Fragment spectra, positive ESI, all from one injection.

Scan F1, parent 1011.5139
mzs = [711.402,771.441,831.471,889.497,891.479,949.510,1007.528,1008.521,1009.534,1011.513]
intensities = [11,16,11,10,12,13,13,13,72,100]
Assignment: Ion formula probably C49H80NaO20+. A better scan would help confirm this. Retention time: 6.8 min.

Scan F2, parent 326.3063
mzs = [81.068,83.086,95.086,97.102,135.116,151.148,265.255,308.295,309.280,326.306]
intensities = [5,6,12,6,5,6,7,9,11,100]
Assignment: Composition C20H40NO2+; not identified further. Retention time: 6.9 min.
Assigned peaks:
  83.086: C6H11+
  95.086: C7H11+
  97.102: C7H13+
  151.148: C11H19+
  265.255: C18H33O+ (loss of C2H7NO)
  308.295: C20H38NO+ (loss of H2O)
  309.280: C20H37O2+ (loss of NH3)
  326.306: C20H40NO2+ (precursor)

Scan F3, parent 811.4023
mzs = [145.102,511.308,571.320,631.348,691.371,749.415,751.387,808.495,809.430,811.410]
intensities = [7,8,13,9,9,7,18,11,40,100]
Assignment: Ion formula probably C39H64NaO16+. A better scan would help confirm this. Retention time: 6.6 min.
Assigned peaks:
  145.102: C11H13+
  511.308: C29H44NaO6+
  571.320: C29H47O11+
  631.348: C33H52NaO10+
  749.415: C38H62NaO13+ (loss of CH2O3)
  751.387: C37H60NaO14+ (loss of C2H4O2)
  811.410: C39H64NaO16+ (precursor)

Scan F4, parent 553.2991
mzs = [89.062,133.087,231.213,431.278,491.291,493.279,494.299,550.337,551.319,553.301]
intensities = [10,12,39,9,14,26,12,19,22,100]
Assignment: Losses from the precursor: C2H4O2 to 493.279. Retention time: 6.7 min.

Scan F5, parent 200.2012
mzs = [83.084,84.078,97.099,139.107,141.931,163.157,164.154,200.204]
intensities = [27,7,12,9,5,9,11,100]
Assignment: Ion formula probably C12H26NO+. Retention time: 6.5 min.

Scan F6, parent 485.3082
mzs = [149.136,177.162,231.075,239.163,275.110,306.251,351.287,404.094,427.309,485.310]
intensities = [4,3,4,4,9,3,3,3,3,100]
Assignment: Likely formula C24H46O8 ([M+Na]+, ion C24H46NaO8+). A better scan would help confirm this. Retention time: 6.9 min.
Assigned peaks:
  275.110: C10H20NaO7+
  351.287: C20H40NaO3+
  485.310: C24H46NaO8+ (precursor)
Possible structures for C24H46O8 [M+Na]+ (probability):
  0.17 CCCCCCCCCCCCCC(=O)OCCOCCOCCOCCOCC(=O)O (in silico)
  0.83 none of these

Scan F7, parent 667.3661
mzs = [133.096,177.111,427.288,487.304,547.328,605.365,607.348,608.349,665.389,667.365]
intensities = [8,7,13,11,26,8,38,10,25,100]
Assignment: Losses from the precursor: C2H4O2 to 607.348, C6H12O6 to 487.304. Retention time: 6.7 min.

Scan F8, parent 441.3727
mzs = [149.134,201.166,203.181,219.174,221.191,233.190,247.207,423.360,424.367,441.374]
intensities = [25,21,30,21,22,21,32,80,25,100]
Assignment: Composition C30H49O2+; not identified further. Retention time: 6.6 min.
Assigned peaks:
  149.134: C11H17+
  201.166: C15H21+
  203.181: C15H23+
  219.174: C15H23O+
  221.191: C15H25O+
  233.190: C16H25O+
  247.207: C17H27O+
  441.374: C30H49O2+ (precursor)

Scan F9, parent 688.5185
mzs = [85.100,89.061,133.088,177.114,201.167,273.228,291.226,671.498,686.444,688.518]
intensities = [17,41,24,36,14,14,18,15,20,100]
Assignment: Composition C34H74NO12+; not identified further. A better scan would help confirm this. Retention time: 6.6 min.
Assigned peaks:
  85.100: C6H13+
  89.061: C4H9O2+
  177.114: C8H17O4+
  671.498: C34H71O12+ (loss of NH3)
  688.518: C34H74NO12+ (precursor)

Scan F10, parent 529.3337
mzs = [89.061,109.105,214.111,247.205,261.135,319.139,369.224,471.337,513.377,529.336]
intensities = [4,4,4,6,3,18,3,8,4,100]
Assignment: Composition C26H50NaO9+; not identified further. A better scan would help confirm this. Retention time: 6.9 min.

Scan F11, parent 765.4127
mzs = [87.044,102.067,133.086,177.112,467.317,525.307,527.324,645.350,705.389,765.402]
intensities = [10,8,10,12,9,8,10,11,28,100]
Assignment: Ion formula probably C38H62NaO14+. A better scan would help confirm this. Retention time: 6.7 min.
Assigned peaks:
  87.044: C4H7O2+
  177.112: C8H17O4+
  765.402: C38H62NaO14+ (precursor)

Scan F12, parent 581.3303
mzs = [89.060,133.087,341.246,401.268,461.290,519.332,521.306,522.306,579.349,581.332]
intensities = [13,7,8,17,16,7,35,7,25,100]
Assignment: Ion formula probably C29H50NaO10+. Retention time: 6.7 min.
Assigned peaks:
  89.060: C4H9O2+
  341.246: C21H34NaO2+
  401.268: C23H38NaO4+
  519.332: C28H48NaO7+ (loss of CH2O3)
  581.332: C29H50NaO10+ (precursor)

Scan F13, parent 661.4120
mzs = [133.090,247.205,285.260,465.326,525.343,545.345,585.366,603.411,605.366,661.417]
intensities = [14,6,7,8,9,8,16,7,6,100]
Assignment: Ion formula probably C32H62NaO12+. A better scan would help confirm this. Retention time: 6.9 min.

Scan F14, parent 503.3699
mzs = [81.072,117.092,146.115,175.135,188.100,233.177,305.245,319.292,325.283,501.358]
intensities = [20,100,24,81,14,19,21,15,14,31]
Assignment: Ion formula probably C31H51O5+. A better scan would help confirm this. Retention time: 6.8 min.
Assigned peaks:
  81.072: C6H9+
  117.092: C6H13O2+
  175.135: C9H19O3+
  233.177: C12H25O4+

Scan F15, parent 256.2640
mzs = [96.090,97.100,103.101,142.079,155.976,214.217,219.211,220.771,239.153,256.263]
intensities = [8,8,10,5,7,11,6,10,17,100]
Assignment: Composition C16H34NO+; not identified further. A better scan would help confirm this. Retention time: 7.0 min.

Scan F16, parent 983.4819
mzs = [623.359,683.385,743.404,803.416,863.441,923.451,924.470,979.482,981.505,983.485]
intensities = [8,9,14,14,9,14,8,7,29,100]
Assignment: Ion formula probably C47H76NaO20+. A better scan would help confirm this. Retention time: 6.6 min.

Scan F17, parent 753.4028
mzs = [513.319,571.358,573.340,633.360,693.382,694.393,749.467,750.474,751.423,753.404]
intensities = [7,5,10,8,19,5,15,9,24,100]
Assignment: Losses from the precursor: C2H4O2 to 693.382, C6H12O6 to 573.340. Retention time: 6.9 min.

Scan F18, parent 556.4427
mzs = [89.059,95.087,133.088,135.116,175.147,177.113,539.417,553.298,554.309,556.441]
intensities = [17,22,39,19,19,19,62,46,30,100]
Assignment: Ion formula probably C28H62NO9+. Retention time: 6.6 min.

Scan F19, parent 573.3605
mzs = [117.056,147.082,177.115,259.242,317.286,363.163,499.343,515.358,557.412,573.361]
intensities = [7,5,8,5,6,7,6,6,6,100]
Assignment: Likely formula C28H54O10 ([M+Na]+, ion C28H54NaO10+). A better scan would help confirm this. Retention time: 6.9 min.
Assigned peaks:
  117.056: C5H9O3+
  147.082: C10H11O+
  177.115: C8H17O4+
  317.286: C20H38NaO+
  363.163: C14H28NaO9+
  573.361: C28H54NaO10+ (precursor)
Possible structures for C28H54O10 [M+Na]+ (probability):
  0.18 CCCCCCCCCCCCCC(=O)OCCOCCOCCOCCOCCOCCOCC(=O)O (in silico)
  0.82 none of these

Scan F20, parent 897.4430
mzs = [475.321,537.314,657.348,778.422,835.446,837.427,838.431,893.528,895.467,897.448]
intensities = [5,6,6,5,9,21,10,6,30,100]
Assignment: Ion formula probably C50H66NaO13+. A better scan would help confirm this. Retention time: 6.8 min.
Assigned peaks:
  835.446: C49H64NaO10+ (loss of CH2O3)
  897.448: C50H66NaO13+ (precursor)

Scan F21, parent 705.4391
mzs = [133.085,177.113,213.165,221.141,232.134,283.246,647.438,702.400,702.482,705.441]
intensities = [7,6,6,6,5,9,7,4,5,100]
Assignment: Likely formula C34H66O13 ([M+Na]+, ion C34H66NaO13+). A better scan would help confirm this. Retention time: 6.9 min.
Assigned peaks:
  177.113: C8H17O4+
  221.141: C10H21O5+
  283.246: C21H31+
  705.441: C34H66NaO13+ (precursor)
Possible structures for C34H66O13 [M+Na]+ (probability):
  0.17 CCCCCCCCCCCCCC(=O)OCCOCCOCCOCCOCCOCCOCCOCCOCCOCC(=O)O (in silico)
  0.83 none of these

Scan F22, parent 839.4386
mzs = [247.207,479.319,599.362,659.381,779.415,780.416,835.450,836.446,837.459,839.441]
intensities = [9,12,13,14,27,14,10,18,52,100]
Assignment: Ion formula probably C41H68NaO16+. A better scan would help confirm this. Retention time: 6.7 min.

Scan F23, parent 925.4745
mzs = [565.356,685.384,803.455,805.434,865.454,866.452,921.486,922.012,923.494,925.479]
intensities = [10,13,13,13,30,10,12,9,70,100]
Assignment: Ion formula probably C45H74NaO18+. A better scan would help confirm this. Retention time: 6.8 min.

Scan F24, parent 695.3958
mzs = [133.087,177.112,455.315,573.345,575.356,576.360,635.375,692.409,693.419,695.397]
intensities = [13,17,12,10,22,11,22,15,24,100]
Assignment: Ion formula probably C35H60NaO12+. A better scan would help confirm this. Retention time: 7.0 min.

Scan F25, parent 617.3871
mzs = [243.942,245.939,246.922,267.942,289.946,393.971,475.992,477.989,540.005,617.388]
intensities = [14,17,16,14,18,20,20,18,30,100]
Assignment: Ion formula probably C30H58NaO11+. A better scan would help confirm this. Some main peaks are unassigned, so the spectrum may be mixed. Retention time: 6.9 min.

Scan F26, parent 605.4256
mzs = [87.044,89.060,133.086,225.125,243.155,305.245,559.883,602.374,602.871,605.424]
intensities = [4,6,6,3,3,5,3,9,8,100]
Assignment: Ion formula probably C30H62NaO10+. A better scan would help confirm this. Retention time: 6.6 min.
Assigned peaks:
  87.044: C4H7O2+
  89.060: C4H9O2+
  605.424: C30H62NaO10+ (precursor)

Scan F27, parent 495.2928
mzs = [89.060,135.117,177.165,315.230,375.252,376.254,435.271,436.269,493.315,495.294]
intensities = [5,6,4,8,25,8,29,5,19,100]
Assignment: Ion formula probably C25H44NaO8+. A better scan would help confirm this. Retention time: 6.7 min.
Assigned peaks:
  89.060: C4H9O2+
  135.117: C10H15+
  177.165: C13H21+
  315.230: C19H32NaO2+
  435.271: C23H40NaO6+ (loss of C2H4O2)
  495.294: C25H44NaO8+ (precursor)

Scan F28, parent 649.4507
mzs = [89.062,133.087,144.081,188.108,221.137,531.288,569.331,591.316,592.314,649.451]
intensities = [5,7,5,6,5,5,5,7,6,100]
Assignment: Ion formula probably C32H66NaO11+. A better scan would help confirm this. Retention time: 6.6 min.

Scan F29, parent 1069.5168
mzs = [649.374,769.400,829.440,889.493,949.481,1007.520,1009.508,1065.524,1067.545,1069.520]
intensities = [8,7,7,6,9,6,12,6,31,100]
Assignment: Ion formula probably C51H82NaO22+. A better scan would help confirm this. Retention time: 6.7 min.

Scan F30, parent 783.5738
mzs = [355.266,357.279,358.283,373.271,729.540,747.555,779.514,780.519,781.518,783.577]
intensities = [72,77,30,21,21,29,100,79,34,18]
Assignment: Ion formula probably C48H79O8+. A better scan would help confirm this. Retention time: 6.8 min.

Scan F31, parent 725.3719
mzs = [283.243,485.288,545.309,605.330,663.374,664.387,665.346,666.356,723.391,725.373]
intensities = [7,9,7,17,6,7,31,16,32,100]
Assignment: Ion formula probably C35H58NaO14+. A better scan would help confirm this. Retention time: 6.6 min.
Assigned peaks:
  485.288: C27H42NaO6+
  545.309: C29H46NaO8+
  663.374: C34H56NaO11+ (loss of CH2O3)
  725.373: C35H58NaO14+ (precursor)

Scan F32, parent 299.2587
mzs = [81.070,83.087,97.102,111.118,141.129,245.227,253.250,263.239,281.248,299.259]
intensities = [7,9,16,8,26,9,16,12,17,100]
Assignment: Likely formula C18H34O3 ([M+H]+, ion C18H35O3+). Retention time: 6.7 min.
Assigned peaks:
  81.070: C6H9+
  83.087: C6H11+
  97.102: C7H13+
  111.118: C8H15+
  141.129: C9H17O+
  245.227: C18H29+ (loss of 3 H2O)
  263.239: C18H31O+ (loss of 2 H2O)
  281.248: C18H33O2+ (loss of H2O)
  299.259: C18H35O3+ (precursor)
Possible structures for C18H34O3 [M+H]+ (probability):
  0.26 10-Oxooctadecanoic acid, CCCCCCCCC(=O)CCCCCCCCC(=O)O
  0.05 FA 18:1+1O, CCCCCCCCC1OC1CCCCCCCC(=O)O
  0.69 none of these

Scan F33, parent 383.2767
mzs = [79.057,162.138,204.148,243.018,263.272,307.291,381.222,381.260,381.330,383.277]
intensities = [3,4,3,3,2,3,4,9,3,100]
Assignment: Ion formula probably C20H40NaO5+. This ion alone may not settle the call. Retention time: 7.0 min.

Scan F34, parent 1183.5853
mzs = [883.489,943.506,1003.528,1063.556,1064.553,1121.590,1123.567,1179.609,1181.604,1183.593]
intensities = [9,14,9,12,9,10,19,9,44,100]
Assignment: Losses from the precursor: C2H4O2 to 1123.567, C6H12O6 to 1003.528. Retention time: 7.0 min.

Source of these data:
Organism or sample type: Homo sapiens
Mass spectrometer: maXis impact HD
Sample: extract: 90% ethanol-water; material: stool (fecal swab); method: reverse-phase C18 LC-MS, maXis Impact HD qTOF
Study: American Gut Phase 1 - Metabolomics
Tags: human, stool, fecal, metabolome
